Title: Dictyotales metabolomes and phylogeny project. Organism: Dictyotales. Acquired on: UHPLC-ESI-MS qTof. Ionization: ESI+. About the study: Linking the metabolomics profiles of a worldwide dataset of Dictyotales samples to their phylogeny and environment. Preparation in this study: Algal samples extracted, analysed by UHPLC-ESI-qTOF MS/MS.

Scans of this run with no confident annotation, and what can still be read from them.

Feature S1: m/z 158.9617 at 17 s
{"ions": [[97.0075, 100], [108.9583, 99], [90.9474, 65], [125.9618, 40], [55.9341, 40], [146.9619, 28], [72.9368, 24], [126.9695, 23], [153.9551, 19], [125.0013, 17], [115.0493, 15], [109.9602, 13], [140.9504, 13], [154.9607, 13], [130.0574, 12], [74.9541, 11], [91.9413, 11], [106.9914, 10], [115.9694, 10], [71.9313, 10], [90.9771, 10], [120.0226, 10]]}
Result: Likely inorganic or metal-containing ion.

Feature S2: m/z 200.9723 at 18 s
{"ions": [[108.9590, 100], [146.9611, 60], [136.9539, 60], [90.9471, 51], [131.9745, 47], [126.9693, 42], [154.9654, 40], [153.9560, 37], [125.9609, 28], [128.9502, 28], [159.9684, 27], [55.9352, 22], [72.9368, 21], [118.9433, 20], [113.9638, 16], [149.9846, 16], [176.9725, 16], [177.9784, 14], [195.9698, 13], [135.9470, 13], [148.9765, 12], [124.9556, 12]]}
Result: Likely inorganic or metal-containing ion.

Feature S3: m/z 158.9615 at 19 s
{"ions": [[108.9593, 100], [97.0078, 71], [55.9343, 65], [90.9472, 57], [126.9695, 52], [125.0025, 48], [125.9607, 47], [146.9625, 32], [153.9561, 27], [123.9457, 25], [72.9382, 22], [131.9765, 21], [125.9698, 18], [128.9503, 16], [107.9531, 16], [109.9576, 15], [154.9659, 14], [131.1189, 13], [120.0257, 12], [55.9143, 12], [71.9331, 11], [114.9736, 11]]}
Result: Likely inorganic or metal-containing ion.

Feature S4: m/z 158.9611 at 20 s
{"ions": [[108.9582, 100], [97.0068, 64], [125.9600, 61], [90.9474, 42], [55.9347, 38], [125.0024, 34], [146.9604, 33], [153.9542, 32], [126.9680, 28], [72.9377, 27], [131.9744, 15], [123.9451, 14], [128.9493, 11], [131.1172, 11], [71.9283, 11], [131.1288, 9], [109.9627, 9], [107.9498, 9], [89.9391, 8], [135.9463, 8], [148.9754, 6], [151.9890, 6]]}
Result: Likely inorganic or metal-containing ion.

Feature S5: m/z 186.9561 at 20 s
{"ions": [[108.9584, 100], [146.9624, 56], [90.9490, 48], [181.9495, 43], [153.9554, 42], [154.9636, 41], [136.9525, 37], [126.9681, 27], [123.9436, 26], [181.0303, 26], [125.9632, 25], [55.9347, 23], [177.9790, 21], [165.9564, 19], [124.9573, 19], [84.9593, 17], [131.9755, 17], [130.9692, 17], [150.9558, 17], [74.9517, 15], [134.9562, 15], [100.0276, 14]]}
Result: Likely inorganic or metal-containing ion.

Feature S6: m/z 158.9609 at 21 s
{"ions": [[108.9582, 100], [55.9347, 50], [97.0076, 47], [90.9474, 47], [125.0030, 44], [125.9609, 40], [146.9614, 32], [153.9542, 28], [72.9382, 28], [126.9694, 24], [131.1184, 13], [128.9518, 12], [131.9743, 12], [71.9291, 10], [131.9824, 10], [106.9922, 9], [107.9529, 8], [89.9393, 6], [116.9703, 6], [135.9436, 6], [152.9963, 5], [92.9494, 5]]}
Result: Likely inorganic or metal-containing ion.

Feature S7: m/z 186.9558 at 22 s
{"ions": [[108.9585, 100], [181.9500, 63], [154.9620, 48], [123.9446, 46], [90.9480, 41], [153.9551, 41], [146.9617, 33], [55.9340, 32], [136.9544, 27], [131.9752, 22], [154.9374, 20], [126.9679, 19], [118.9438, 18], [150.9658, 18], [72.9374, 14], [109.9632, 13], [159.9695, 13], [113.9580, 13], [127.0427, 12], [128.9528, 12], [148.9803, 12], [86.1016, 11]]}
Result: Likely inorganic or metal-containing ion.

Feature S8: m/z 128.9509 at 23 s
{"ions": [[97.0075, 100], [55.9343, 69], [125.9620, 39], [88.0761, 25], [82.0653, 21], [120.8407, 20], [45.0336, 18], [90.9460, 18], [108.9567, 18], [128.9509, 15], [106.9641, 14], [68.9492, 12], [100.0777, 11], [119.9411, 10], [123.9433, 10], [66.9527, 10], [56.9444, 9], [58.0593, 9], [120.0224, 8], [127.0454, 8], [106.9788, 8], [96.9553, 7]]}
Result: Best ion formula, uncertain: C2H3Cl2O2+. This scan alone may not settle the call. Some main peaks are unassigned, so the spectrum may be mixed.

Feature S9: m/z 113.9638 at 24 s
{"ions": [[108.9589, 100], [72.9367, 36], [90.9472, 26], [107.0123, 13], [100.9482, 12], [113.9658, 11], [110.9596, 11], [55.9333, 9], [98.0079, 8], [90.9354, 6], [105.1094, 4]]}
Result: Likely inorganic or metal-containing ion.

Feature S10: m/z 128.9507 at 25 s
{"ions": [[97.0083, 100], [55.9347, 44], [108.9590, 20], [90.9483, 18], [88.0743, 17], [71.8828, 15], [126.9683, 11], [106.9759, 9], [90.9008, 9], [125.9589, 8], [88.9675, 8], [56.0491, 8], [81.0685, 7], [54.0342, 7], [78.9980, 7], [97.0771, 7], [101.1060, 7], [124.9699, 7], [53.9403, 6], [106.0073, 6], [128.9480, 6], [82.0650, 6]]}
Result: Best ion formula, uncertain: C2H3Cl2O2+. This scan alone may not settle the call. Some main peaks are unassigned, so the spectrum may be mixed.

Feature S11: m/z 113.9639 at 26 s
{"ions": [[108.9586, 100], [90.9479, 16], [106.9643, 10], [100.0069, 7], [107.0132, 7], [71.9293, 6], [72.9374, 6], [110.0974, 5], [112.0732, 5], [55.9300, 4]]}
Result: Likely inorganic or metal-containing ion.

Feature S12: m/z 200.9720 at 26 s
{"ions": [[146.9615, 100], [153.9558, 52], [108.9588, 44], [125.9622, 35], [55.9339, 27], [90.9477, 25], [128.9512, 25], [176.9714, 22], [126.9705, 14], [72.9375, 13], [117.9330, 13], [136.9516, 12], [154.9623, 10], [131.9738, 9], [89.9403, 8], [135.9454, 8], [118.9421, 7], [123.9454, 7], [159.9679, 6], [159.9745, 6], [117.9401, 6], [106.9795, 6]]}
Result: Likely inorganic or metal-containing ion.

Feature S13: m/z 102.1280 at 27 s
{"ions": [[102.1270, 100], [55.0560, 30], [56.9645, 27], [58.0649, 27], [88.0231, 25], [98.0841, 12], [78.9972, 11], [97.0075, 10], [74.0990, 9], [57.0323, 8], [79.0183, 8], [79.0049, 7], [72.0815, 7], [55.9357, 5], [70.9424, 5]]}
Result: Composition C6H16N+; not identified further. This scan alone may not settle the call.

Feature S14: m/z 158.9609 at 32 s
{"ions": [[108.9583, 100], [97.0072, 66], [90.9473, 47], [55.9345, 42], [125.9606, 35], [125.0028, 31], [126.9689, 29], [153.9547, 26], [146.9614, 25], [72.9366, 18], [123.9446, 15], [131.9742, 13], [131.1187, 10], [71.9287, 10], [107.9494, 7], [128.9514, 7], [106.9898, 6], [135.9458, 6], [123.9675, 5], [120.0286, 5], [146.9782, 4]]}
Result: Likely inorganic or metal-containing ion.

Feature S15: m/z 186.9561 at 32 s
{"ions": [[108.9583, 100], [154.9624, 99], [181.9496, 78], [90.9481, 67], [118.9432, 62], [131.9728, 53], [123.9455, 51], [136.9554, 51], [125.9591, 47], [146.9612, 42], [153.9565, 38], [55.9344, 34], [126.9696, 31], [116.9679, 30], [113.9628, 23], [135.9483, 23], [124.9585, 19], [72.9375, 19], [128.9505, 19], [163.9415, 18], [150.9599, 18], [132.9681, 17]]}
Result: Likely inorganic or metal-containing ion.

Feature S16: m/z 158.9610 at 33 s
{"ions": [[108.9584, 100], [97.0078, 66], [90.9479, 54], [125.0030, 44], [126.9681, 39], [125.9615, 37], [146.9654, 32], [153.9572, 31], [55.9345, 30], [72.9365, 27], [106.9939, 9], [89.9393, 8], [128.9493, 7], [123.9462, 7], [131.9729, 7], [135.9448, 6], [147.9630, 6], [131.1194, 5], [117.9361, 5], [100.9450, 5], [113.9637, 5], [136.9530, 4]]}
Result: Likely inorganic or metal-containing ion.

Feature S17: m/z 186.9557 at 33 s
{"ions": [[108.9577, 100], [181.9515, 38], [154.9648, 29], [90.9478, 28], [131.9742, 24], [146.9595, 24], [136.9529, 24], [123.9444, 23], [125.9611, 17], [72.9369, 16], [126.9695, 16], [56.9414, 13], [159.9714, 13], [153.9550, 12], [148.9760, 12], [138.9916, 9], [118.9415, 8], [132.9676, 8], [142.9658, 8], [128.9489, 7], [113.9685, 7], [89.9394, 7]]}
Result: Likely inorganic or metal-containing ion.

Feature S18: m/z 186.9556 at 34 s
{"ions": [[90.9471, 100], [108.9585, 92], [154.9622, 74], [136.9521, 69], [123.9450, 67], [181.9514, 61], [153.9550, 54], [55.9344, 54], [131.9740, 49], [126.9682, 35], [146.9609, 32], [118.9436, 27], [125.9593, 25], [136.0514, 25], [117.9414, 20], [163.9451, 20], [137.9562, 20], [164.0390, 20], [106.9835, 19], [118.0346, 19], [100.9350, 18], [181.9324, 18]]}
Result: Likely inorganic or metal-containing ion.

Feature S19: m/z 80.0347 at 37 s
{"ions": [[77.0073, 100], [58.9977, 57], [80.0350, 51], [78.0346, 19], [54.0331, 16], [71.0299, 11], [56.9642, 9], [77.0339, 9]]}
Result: Unknown.

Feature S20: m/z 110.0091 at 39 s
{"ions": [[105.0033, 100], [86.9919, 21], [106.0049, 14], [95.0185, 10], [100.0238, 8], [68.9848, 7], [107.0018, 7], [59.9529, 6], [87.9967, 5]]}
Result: Probably not a sample metabolite as such: magnesium adduct ion, MgC3H4NO2+.

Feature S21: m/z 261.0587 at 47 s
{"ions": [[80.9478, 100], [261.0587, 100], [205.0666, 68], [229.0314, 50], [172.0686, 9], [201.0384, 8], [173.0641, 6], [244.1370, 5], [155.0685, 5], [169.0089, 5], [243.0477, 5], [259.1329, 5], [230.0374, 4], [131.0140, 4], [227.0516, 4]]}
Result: Ion C8H14NaO8+, likely [M+Na]+ of C8H14O8; structure open.

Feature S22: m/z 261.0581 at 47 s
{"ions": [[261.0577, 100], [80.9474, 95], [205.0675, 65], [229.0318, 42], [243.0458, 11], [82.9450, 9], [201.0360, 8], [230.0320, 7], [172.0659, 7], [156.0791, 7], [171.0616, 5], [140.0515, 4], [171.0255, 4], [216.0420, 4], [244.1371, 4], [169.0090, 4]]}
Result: Precursor loses CH4O to 229.0318. Fragment formulas: 229.0318 C7H10NaO7+, 205.0675 C6H14NaO6+, 201.0360 C6H10NaO6+, 171.0255 C5H8NaO5+. Ion C8H14NaO8+, likely [M+Na]+ of C8H14O8; structure open.
Chance of each structure for C8H14O8 [M+Na]+: COC1(C(=O)O)OC(CO)C(O)C(O)C1O: 0.12 | other: 0.88
